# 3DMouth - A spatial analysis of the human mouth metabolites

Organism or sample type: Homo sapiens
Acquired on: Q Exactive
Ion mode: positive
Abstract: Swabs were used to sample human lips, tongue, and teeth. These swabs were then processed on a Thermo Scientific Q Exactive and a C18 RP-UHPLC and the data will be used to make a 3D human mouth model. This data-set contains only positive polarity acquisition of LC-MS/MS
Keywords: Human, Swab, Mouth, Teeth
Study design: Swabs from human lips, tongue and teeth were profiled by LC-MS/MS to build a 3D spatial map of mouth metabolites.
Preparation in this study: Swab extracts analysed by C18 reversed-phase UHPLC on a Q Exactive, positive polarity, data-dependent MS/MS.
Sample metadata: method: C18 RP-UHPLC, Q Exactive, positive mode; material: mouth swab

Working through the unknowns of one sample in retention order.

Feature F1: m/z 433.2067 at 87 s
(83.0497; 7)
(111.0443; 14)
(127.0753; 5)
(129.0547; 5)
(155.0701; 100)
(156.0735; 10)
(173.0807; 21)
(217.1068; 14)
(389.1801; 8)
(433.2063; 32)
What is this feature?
Tentatively 1,4,7,14,17,20-hexaoxacyclohexacosane-8,13,21,26-tetrone, O=C1CCCCC(=O)OCCOCCOC(=O)CCCCC(=O)OCCOCCO1 (C20H32O10, [M+H]+). Class: Carboxylic acids and derivatives.
Annotated peaks: 433.2063 precursor | 389.1801 C18H29O9+ (C2H4O lost) | 217.1068 C10H17O5+ | 129.0547 C6H9O3+ | 127.0753 C7H11O2+ | 111.0443 C6H7O2+ | 83.0497 C5H7O+
Chance of each structure for C20H32O10 [M+H]+: 1,4,7,14,17,20-hexaoxacyclohexacosane-8,13,21,26-tetrone, O=C1CCCCC(=O)OCCOCCOC(=O)CCCCC(=O)OCCOCCO1 (67%) | none of these (33%)

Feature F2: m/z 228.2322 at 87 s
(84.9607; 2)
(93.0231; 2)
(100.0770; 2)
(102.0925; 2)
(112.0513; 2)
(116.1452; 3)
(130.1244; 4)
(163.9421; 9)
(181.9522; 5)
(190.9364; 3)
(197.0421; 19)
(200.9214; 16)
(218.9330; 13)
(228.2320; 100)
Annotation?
Tentative composition C14H30NO+. This scan alone may not settle the call.

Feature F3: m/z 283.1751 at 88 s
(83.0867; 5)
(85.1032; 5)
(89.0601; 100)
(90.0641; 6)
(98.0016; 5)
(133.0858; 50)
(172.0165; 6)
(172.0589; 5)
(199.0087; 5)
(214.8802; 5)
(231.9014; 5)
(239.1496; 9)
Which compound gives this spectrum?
Likely Hexaethylene glycol, OCCOCCOCCOCCOCCOCCO (C12H26O7, [M+H]+). Class: Organooxygen compounds.
Annotated peaks: 239.1496 C10H23O6+ (C2H4O lost) | 89.0601 C4H9O2+ (piece *CCOCCO) | 85.1032 C6H13+ | 83.0867 C6H11+
Chance of each structure for C12H26O7 [M+H]+: Hexaethylene glycol, OCCOCCOCCOCCOCCOCCO (80%) | none of these (20%)

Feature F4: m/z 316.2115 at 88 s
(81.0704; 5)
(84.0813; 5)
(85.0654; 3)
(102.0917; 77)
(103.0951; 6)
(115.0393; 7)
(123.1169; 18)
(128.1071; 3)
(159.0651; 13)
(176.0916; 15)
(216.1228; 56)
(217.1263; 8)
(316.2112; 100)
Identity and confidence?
Tentatively COC(=O)CCC(=O)OCCN1C(C)(C)CC(O)CC1(C)C (C16H29NO5, [M+H]+). Class: Fatty Acyls.
Annotated peaks: 316.2112 precursor | 216.1228 C10H18NO4+ | 176.0916 C7H14NO4+ | 159.0651 C7H11O4+ | 128.1071 C7H14NO+ | 123.1169 C9H15+ | 115.0393 C5H7O3+ | 102.0917 C5H12NO+ | 85.0654 C5H9O+ | 84.0813 C5H10N+ | 81.0704 C6H9+
Chance of each structure for C16H29NO5 [M+H]+: COC(=O)CCC(=O)OCCN1C(C)(C)CC(O)CC1(C)C (62%) | C=C(CC(=O)OC)OOCCN1C(C)(C)CC(O)CC1(C)C (7%) | COC(=O)CCC(=O)OCCN1C(C)(C)CCC(O)C1(C)C (5%) | none of these (26%)

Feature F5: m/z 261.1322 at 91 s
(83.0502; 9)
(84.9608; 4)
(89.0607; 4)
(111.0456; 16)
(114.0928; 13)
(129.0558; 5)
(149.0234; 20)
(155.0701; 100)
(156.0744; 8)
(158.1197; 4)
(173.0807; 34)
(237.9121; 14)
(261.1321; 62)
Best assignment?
Likely magnesium adduct ion: MgC12H19N3O2+.

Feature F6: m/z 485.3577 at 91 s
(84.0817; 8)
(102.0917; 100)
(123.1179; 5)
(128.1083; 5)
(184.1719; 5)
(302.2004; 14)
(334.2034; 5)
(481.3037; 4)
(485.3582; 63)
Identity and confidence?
Likely CC1(C)CC(OC(=O)CCC(=O)OC2CC(C)(C)N(CCO)C(C)(C)C2)CC(C)(C)N1CCO (C26H48N2O6, [M+H]+). Class: Piperidines.
Annotated peaks: 485.3582 precursor | 302.2004 C15H28NO5+ (piece *OC(=O)CCC(=O)OC1CC(C)(C)N(CCO)C(C)(C)C1) | 184.1719 C11H22NO+ (piece *C1CC(C)(C)N(CCO)C(C)(C)C1) | 128.1083 C7H14NO+ | 123.1179 C9H15+ | 102.0917 C5H12NO+ | 84.0817 C5H10N+ tetrahydropyridinium (piperidine type)
Chance of each structure for C26H48N2O6 [M+H]+: CC1(C)CC(OC(=O)CCC(=O)OC2CC(C)(C)N(CCO)C(C)(C)C2)CC(C)(C)N1CCO (72%) | CCON1C(C)(C)CC(OC(=O)CCC(=O)OC2CC(C)(C)N(OCC)C(C)(C)C2)CC1(C)C (4%) | none of these (24%)

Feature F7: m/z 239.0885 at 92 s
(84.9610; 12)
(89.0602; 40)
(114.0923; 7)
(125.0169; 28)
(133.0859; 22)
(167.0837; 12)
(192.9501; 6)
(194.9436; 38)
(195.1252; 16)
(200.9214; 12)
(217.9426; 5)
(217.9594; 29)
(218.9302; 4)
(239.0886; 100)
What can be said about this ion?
Tentative composition C10H16NaO5+. This ion alone may not settle the call.

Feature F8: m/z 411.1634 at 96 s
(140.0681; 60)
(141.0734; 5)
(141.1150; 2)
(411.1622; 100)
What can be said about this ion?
The ion is C18H28NaO9+. This ion alone may not settle the call.

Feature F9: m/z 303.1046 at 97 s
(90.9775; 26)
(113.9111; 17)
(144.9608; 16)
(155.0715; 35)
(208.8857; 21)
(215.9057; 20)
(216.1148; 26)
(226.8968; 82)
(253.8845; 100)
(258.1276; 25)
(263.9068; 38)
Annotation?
Tentative composition C11H20NaO8+. This scan alone may not settle the call.

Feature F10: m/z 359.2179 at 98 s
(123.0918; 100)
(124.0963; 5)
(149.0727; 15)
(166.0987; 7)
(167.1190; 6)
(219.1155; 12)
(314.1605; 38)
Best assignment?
Tentative composition C18H27N6O2+.
Annotated peaks: 314.1605 C16H20N5O2+ (C2H7N lost) | 167.1190 C9H15N2O+ | 166.0987 C8H12N3O+ | 149.0727 C8H9N2O+ | 123.0918 C7H11N2+

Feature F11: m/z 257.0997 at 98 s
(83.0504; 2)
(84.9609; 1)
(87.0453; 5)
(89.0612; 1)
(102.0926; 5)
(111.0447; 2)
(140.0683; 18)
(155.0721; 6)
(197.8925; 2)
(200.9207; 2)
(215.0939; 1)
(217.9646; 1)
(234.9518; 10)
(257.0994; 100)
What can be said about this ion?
Tentative composition C10H18NaO6+. This ion alone may not settle the call.

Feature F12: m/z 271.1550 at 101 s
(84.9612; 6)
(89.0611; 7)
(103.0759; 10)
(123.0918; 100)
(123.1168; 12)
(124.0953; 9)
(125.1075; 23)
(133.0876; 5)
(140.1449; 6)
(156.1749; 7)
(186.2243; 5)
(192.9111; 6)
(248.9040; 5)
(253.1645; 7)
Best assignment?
Ion C15H19N4O+, likely [M+H]+ of C15H18N4O; structure open. Class: Benzene and substituted derivatives.
Annotated peaks: 125.1075 C7H13N2+ | 123.1168 C9H15+ | 123.0918 C7H11N2+
Chance of each structure for C15H18N4O [M+H]+: 1,3-bis(5-amino-2-methylphenyl)urea, Cc1ccc(N)cc1NC(=O)Nc1cc(N)ccc1C (32%) | 1,3-bis(3-amino-4-methylphenyl)urea, Cc1ccc(NC(=O)Nc2ccc(C)c(N)c2)cc1N (12%) | none of these (56%)

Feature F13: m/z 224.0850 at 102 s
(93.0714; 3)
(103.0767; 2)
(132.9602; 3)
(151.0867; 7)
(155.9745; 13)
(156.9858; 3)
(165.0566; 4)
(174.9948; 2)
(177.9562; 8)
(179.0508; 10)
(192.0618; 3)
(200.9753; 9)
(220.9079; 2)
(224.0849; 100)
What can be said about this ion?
Fragments with one fitting formula: 93.0714 C7H9+. No formula scored well. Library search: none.

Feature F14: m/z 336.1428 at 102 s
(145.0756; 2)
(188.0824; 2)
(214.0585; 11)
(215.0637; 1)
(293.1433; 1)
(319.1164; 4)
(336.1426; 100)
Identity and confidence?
Ion C16H19N5NaO2+, likely [M+Na]+ of C16H19N5O2; structure open.
Annotated peaks: 336.1426 precursor | 319.1164 C16H16N4NaO2+ (NH3 lost) | 214.0585 C9H9N3NaO2+ | 188.0824 C10H10N3O+

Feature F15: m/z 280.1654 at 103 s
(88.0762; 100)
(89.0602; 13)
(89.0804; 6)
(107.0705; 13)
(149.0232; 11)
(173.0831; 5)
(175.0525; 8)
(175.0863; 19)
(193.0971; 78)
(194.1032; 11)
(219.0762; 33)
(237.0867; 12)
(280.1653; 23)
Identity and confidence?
Tentative composition C14H22N3O3+.
Annotated peaks: 280.1653 precursor | 193.0971 C10H13N2O2+ (C4H9NO lost) | 175.0863 C10H11N2O+ | 149.0232 C8H5O3+ | 107.0705 C4H11O3+ | 88.0762 C4H10NO+

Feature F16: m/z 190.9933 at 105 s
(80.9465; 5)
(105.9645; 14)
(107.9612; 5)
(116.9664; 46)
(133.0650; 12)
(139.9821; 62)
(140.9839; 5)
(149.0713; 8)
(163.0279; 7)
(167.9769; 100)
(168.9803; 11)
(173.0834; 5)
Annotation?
Reads as inorganic or metal-containing ion.

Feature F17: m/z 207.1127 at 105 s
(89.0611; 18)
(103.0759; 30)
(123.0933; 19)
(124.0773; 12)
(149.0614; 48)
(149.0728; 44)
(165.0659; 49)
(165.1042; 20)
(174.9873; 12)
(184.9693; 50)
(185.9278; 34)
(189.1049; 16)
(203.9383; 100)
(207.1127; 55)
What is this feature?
Ion C11H15N2O2+, likely [M+H]+ of C11H14N2O2; structure open.
Annotated peaks: 207.1127 precursor | 189.1049 C11H13N2O+ (H2O lost) | 165.1042 C9H13N2O+ (C2H2O lost) | 165.0659 C8H9N2O2+ (C3H6 lost) | 149.0728 C8H9N2O+ (C3H6O lost) | 149.0614 C9H9O2+ (C2H6N2 lost) | 124.0773 C7H10NO+ (C4H5NO lost) | 123.0933 C7H11N2+ (C4H4O2 lost) | 103.0759 C5H11O2+

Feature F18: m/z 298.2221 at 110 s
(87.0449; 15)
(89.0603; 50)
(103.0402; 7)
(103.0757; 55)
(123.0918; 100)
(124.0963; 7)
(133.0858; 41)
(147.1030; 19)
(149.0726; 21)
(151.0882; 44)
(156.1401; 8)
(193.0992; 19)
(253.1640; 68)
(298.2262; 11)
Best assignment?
Tentative composition C13H32NO6+. This scan alone may not settle the call.
Annotated peaks: 298.2262 precursor | 253.1640 C11H25O6+ (C2H7N lost) | 156.1401 C9H18NO+ | 147.1030 C7H15O3+ | 103.0757 C5H11O2+ | 103.0402 C4H7O3+ | 89.0603 C4H9O2+ | 87.0449 C4H7O2+

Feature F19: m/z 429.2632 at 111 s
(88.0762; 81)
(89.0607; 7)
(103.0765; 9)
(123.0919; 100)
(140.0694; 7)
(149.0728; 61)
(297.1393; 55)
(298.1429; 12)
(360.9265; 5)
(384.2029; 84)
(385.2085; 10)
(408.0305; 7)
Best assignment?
Losses from the precursor: C2H7N to 384.2029. Fragments with one fitting formula: 89.0607 C4H9O2+, 88.0762 C4H10NO+. No formula scored well. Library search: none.

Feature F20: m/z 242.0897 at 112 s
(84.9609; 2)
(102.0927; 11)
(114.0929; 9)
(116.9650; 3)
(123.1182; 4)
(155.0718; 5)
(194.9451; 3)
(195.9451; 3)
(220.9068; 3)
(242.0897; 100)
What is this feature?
The ion is C11H13N3NaO2+. This ion alone may not settle the call.

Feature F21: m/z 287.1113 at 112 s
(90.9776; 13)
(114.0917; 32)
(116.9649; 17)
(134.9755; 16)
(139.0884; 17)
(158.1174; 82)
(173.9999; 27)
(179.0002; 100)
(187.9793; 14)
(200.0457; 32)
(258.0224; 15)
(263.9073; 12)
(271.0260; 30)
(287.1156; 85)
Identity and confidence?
Tentative composition C12H16N4NaO3+. This ion alone may not settle the call.

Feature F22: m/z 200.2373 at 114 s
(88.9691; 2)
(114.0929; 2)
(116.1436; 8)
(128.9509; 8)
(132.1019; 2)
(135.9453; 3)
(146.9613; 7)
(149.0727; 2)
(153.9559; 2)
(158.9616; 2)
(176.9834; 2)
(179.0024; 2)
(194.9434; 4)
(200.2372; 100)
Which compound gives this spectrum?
Tentative composition C13H30N+.

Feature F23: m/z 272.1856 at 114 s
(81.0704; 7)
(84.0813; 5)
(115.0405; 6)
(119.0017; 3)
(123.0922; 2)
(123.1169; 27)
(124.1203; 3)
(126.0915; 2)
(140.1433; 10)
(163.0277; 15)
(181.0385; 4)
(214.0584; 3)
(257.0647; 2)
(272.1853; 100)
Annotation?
Ion C14H26NO4+, likely [M+H]+ of C14H25NO4; structure open. This scan alone may not settle the call.
Annotated peaks: 272.1853 precursor | 140.1433 C9H18N+ | 126.0915 C7H12NO+ | 123.1169 C9H15+ | 115.0405 C5H7O3+ | 84.0813 C5H10N+ | 81.0704 C6H9+
Chance of each structure for C14H25NO4 [M+H]+: CC1(C)CC(OC(=O)CCCC(=O)O)CC(C)(C)N1 (24%) | COC(=O)CCC(=O)OC1CC(C)(C)NC(C)(C)C1 (16%) | CC(CC(=O)OC1CC(C)(C)NC(C)(C)C1)C(=O)O (4%) | none of these (56%)

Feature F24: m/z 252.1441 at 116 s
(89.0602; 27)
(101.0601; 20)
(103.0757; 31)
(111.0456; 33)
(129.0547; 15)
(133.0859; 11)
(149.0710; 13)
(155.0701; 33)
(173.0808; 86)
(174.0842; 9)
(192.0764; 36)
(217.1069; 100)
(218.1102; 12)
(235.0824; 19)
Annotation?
[M+NH4]+ of C10H18O6; a weak lead is 6-[2-(2-hydroxyethoxy)ethoxy]-6-oxohexanoic acid, O=C(O)CCCCC(=O)OCCOCCO or something close to it.
Annotated peaks: 217.1069 C10H17O5+ (H2O + NH3 lost) | 129.0547 C6H9O3+ | 111.0456 C6H7O2+ | 103.0757 C5H11O2+ | 101.0601 C5H9O2+ | 89.0602 C4H9O2+
Chance of each structure for C10H18O6 [M+NH4]+: 6-[2-(2-hydroxyethoxy)ethoxy]-6-oxohexanoic acid, O=C(O)CCCCC(=O)OCCOCCO (41%) | bis(2-hydroxyethyl) hexanedioate, O=C(CCCCC(=O)OCCO)OCCO (22%) | bis(2-hydroxyethyl) 3-methylpentanedioate, CC(CC(=O)OCCO)CC(=O)OCCO (4%) | none of these (33%)

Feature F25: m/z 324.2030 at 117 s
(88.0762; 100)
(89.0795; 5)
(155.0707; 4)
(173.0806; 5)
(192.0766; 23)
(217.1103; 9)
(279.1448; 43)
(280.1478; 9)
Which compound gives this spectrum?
Tentative composition C14H30NO7+. This ion alone may not settle the call.
Annotated peaks: 279.1448 C12H23O7+ (C2H7N lost) | 88.0762 C4H10NO+

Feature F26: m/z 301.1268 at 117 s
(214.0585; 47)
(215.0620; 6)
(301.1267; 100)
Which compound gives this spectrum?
Ion C13H18N4NaO3+, likely [M+Na]+ of C13H18N4O3; structure open. This ion alone may not settle the call.
Annotated peaks: 301.1267 precursor | 214.0585 C9H9N3NaO2+ (C4H9NO lost)

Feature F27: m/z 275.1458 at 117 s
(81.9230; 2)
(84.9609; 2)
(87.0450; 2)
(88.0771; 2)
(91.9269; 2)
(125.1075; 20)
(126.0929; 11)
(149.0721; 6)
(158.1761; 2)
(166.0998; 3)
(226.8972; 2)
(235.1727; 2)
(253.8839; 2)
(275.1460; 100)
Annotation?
Tentative composition C11H24NaO6+. This ion alone may not settle the call.

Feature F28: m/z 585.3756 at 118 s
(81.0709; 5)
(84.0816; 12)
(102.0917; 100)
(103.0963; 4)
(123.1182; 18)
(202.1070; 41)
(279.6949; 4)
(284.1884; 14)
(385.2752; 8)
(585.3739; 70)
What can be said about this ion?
Tentative composition C30H53N2O9+.
Annotated peaks: 585.3739 precursor | 385.2752 C20H37N2O5+ | 284.1884 C15H26NO4+ | 202.1070 C9H16NO4+ | 123.1182 C9H15+ | 102.0917 C5H12NO+ | 84.0816 C5H10N+ | 81.0709 C6H9+
Chance of each structure for C30H52N2O9 [M+H]+: CC1(C)CC(OC(=O)CCC(=O)OC2CC(C)(C)N(CCOC(=O)CCC(=O)O)C(C)(C)C2)CC(C)(C)N1CCO (in silico) (10%) | none of these (90%)

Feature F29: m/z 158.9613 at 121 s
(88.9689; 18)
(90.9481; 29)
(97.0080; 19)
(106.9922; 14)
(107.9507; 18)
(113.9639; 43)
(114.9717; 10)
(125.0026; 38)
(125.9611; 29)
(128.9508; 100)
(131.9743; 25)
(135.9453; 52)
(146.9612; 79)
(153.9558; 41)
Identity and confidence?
Reads as inorganic or metal-containing ion.
